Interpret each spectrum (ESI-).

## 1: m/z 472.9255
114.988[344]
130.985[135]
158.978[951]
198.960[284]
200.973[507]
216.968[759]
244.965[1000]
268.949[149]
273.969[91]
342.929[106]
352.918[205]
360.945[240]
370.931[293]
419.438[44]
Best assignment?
Likely inorganic or metal-containing ion. Retention time: 0.5 min. CE 30.

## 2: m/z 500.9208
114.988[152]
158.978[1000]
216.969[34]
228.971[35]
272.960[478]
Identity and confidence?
Likely inorganic or metal-containing ion. Retention time: 0.5 min. CE 30.

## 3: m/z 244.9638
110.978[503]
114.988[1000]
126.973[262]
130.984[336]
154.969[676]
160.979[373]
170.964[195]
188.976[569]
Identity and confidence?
Likely inorganic or metal-containing ion. Retention time: 0.5 min. CE 30.

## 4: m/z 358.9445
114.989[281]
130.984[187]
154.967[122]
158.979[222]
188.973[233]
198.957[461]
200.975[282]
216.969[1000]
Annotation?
Likely inorganic or metal-containing ion. Retention time: 0.5 min. CE 30.

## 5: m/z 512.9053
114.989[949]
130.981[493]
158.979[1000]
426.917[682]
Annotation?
Likely inorganic or metal-containing ion. Retention time: 0.5 min. CE 30.

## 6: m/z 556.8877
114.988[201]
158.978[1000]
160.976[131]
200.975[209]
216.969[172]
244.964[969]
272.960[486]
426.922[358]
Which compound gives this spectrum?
Likely inorganic or metal-containing ion. Retention time: 0.5 min. CE 30.

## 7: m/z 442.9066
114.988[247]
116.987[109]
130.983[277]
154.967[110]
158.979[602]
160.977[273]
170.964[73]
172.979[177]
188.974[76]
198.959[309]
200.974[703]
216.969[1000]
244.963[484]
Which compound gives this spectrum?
Likely inorganic or metal-containing ion. Retention time: 0.5 min. CE 30.

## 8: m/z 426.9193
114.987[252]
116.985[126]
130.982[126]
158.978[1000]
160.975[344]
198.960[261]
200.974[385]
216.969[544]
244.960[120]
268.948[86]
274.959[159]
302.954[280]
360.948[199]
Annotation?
Likely inorganic or metal-containing ion. Retention time: 0.5 min. CE 30.

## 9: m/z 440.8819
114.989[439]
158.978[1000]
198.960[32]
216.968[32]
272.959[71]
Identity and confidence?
Likely inorganic or metal-containing ion. A better scan would help confirm this. Retention time: 0.5 min. CE 30.

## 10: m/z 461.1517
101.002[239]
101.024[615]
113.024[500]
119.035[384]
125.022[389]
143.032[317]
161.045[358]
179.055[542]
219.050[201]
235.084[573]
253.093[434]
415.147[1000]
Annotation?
Composition C16H29O15-; not identified further. Retention time: 0.6 min. CE 30.

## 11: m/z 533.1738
191.056[1000] [C7H11O6-]
What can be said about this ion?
Best ion formula, uncertain: C19H33O17-. A better scan would help confirm this. Retention time: 0.6 min. CE 30.

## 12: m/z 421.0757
127.039[21]
191.056[1000] [C7H11O6-]
207.051[32]
Identity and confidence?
Best ion formula, uncertain: C17H18NaO11-. Another ion of the same compound would help confirm this. Retention time: 0.6 min. CE 30.

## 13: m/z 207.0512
101.025[863] [C4H5O3- (C3H6O4 lost)]
108.021[892] [C6H4O2-•]
109.029[1000] [C6H5O2- (CH6O5 lost)]
129.019[597] [C5H5O4- (C2H6O3 lost)]
Best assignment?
Composition C7H11O7-; not identified further. A better scan would help confirm this. Retention time: 0.6 min. CE 30.

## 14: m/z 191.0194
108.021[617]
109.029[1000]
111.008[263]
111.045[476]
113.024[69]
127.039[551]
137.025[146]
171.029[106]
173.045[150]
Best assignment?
Best ion formula, uncertain: C6H7O7-. The spectrum may be mixed. Retention time: 0.6 min. CE 30.

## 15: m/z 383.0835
127.039[26]
191.056[1000] [C7H11O6- (C6H8O7 lost)]
Best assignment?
Best ion formula, uncertain: C13H19O13-. The spectrum may be mixed. Retention time: 0.6 min. CE 30.

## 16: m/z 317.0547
148.990[287] [C4H5O4S- (C5H12O6 lost)]
152.986[535] [C3H5O5S- (C6H12O5 lost)]
164.986[756] [C4H5O5S- (C5H12O5 lost)]
225.006[709] [C6H9O7S- (C3H8O3 lost)]
317.055[1000] [C9H17O10S- precursor]
Which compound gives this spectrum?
Ion C9H17O10S-, likely [M-H]- of C9H18O10S; structure open. Retention time: 0.6 min. CE 30.
Candidates for C9H18O10S [M-H]-, with the chance of each: O=S(=O)(O)CC1OC(OCC(O)CO)C(O)C(O)C1O, p=0.35; O=S(=O)(O)CC1OC(OC(CO)CO)C(O)C(O)C1O, p=0.25; not listed, p=0.40

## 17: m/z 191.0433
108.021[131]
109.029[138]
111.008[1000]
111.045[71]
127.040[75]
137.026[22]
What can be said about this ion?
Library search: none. No formula scored well. Fragments with one fitting formula: 127.040 C6H7O3-, 111.045 C6H7O2-, 111.008 C5H3O3-, 109.029 C6H5O2-. The spectrum may be mixed. Retention time: 0.7 min. CE 30.

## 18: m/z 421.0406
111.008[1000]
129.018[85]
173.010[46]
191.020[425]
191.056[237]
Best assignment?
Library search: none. Tentative formulas, best first: C12H14N4O11P- (100% of fragment height). Fragments with one fitting formula: 111.008 C5H3O3-. The spectrum may be mixed. Retention time: 0.7 min. CE 30.

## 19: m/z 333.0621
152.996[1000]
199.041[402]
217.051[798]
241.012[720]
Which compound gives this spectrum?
Best ion formula, uncertain: C16H13O8-. A better scan would help confirm this. Retention time: 0.7 min. CE 30.

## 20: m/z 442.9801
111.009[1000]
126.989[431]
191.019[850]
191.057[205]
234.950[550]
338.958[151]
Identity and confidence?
Likely inorganic or metal-containing ion. A better scan would help confirm this. Retention time: 0.7 min. CE 30.

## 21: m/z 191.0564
108.021[58]
109.029[100] [C6H5O2- (CH6O4 lost)]
111.008[1000] [C5H3O3- (C2H8O3 lost)]
127.039[52] [C6H7O3- (CH2O2 + H2O lost)]
191.056[47] [C7H11O6- precursor]
Best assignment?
Tentatively Quinic acid, O=C(O)C1(O)CC(O)C(O)C(O)C1 (C7H12O6, [M-H]-). The spectrum may be mixed. Retention time: 0.7 min. CE 30.
Candidates for C7H12O6 [M-H]-, with the chance of each: Quinic acid, O=C(O)C1(O)CC(O)C(O)C(O)C1, p=0.56; not listed, p=0.44

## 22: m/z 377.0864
110.986[1000] [CH4O4P-]
185.024[571]
191.057[484]
What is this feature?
Best ion formula, uncertain: C11H22O12P-. A better scan would help confirm this. Retention time: 0.8 min. CE 30.

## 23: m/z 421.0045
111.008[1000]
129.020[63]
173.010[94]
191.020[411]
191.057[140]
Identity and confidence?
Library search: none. Tentative formulas, best first: C11H10N4O12P- (100% of fragment height). Fragments with one fitting formula: 173.010 C6H5O6-, 111.008 C5H3O3-. Retention time: 0.8 min. CE 30.

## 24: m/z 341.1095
111.009[1000] [C5H3O3-]
191.053[872]
What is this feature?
Best ion formula, uncertain: C12H21O11-. Retention time: 0.8 min. CE 30.

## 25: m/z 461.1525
119.033[894]
415.146[1000] [C15H27O13- (CH2O2 lost)]
Annotation?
Best ion formula, uncertain: C16H29O15-. Retention time: 0.8 min. CE 30.

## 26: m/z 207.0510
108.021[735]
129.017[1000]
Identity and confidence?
Composition C7H11O7-; not identified further. May be an in-source fragment. Much of the strong signal is not assigned to this ion. Retention time: 0.8 min. CE 30.

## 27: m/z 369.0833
135.044[274] [C8H7O2-]
179.035[153] [C9H7O4- (C7H10O6 lost)]
207.052[1000] [C7H11O7- (C9H6O3 lost)]
What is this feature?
Ion C16H17O10-, likely [M-H]- of C16H18O10; structure open. Retention time: 0.8 min. CE 30.
Candidates for C16H18O10 [M-H]-, with the chance of each: O=C(C=Cc1ccc(O)c(O)c1)OC1CC(O)(C(=O)O)C(O)C(O)C1O, p=0.21; O=C(C=Cc1ccc(O)c(O)c1)OC1C(O)C(O)CC(O)(C(=O)O)C1O (in silico), p=0.09; not listed, p=0.70

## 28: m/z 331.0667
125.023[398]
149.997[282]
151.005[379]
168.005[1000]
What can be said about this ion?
Composition C13H15O10-; not identified further. A better scan would help confirm this. Retention time: 0.9 min. CE 30.

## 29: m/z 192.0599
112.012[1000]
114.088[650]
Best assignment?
Composition C7H11O6-; not identified further. What was isolated is the M+1 isotope of that ion. The spectrum may be mixed. Retention time: 0.9 min. CE 30.

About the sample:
Source: Ipomoea batatas
Instrument: Shimadzu LCMS-9030
Strain: Atacama
Extract: 80% methanol
Material: leaves
Method: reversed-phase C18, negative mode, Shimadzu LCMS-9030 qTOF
Sample metadata: chromatography: Reversed phase; Shim pack Velox C18 (100 x 2.1 mm, 2.7 um)
Data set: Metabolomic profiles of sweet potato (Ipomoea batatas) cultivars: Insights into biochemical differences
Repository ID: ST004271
